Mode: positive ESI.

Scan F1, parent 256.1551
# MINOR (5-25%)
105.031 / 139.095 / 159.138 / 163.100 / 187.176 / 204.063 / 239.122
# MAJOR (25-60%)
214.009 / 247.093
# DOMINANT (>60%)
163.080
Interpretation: Tentative composition C13H22NO4+. Another ion of the same compound would help confirm this. Some main peaks are unassigned, so the spectrum may be mixed. RT 63 s.

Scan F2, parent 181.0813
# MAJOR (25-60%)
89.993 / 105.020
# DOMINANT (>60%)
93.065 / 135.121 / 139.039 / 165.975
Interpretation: Likely inorganic or metal-containing ion. This scan alone may not settle the call. RT 197 s.

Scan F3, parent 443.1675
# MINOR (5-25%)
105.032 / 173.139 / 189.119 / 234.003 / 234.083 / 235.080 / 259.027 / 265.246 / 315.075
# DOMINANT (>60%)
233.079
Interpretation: Tentative composition C22H28NaO8+. This scan alone may not settle the call. Some main peaks are unassigned, so the spectrum may be mixed. RT 361 s.

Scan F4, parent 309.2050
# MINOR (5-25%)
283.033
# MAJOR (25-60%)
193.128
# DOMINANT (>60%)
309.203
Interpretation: Tentative composition C18H29O4+. Another ion of the same compound would help confirm this. RT 401 s.

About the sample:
Acquired on: maXis
Run type: blank
Method: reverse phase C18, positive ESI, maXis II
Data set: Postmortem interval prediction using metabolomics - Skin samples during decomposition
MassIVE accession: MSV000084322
